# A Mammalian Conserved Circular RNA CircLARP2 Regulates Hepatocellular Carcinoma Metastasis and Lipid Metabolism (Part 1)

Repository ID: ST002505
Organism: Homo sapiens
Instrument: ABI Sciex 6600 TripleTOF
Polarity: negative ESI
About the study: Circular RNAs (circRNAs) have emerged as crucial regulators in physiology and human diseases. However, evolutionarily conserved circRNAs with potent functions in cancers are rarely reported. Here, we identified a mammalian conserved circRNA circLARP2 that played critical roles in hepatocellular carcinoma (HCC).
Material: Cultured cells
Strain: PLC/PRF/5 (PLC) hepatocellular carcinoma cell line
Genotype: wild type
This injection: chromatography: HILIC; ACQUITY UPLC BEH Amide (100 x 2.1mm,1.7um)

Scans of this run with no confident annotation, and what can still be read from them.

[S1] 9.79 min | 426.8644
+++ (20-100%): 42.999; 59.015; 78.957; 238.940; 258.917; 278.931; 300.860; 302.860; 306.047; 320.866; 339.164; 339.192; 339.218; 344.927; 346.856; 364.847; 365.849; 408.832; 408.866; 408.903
Likely inorganic or metal-containing ion.

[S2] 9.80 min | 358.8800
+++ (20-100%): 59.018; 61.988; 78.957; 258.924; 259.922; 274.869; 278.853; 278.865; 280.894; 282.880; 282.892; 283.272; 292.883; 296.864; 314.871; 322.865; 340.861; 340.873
Likely inorganic or metal-containing ion. The spectrum may be mixed.

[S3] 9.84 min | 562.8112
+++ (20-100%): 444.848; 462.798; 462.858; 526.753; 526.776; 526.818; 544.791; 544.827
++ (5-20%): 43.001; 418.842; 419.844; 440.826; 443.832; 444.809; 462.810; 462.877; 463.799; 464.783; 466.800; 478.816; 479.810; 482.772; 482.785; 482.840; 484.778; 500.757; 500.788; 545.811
Likely inorganic or metal-containing ion.

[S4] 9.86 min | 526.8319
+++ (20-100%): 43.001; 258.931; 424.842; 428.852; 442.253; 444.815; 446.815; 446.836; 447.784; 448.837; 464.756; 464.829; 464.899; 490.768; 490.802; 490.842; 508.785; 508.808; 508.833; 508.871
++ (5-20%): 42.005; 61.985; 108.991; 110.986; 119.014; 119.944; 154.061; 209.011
Likely inorganic or metal-containing ion. The spectrum may be mixed.

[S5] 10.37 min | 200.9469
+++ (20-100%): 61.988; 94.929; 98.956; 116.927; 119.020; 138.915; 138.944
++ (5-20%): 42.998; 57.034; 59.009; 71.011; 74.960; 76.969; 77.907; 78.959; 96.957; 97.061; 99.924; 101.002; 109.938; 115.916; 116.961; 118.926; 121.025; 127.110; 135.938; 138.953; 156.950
Likely inorganic or metal-containing ion. The spectrum may be mixed.

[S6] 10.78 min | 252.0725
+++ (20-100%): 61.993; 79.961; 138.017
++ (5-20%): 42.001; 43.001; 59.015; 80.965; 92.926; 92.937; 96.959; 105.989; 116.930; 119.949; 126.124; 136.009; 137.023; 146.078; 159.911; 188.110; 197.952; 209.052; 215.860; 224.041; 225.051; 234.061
Mass differences fit H2O to 234.061, C2H4 to 224.041. Low-mass fragments fit 59.015 C2H3O2-.

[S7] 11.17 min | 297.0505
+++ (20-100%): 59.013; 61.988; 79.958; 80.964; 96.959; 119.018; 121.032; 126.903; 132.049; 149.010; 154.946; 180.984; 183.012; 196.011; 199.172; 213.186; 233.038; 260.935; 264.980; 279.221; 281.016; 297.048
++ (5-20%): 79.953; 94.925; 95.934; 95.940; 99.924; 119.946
Low-mass fragments fit 59.013 C2H3O2-. The spectrum may be mixed.

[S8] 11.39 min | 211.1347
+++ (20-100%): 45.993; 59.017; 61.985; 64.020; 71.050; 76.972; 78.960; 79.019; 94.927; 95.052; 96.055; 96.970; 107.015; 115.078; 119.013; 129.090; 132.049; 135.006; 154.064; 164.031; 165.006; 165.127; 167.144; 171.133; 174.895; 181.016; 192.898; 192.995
Low-mass fragments fit 115.078 C6H11O2-. The spectrum may be mixed.

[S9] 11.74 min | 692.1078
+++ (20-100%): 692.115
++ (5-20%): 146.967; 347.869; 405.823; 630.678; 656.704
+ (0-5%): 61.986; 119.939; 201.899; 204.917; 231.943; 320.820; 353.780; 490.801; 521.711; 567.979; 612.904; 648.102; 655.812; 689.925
Likely inorganic or metal-containing ion.

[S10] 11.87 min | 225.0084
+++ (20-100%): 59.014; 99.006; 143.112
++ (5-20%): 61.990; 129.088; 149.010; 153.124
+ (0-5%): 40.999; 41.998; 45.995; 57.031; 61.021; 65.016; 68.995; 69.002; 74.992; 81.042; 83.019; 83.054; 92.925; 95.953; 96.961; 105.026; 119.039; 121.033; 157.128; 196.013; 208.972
Formula candidates: C7H5N4O3S- (score 0.19, explains 34%). Low-mass fragments fit 59.014 C2H3O2-.
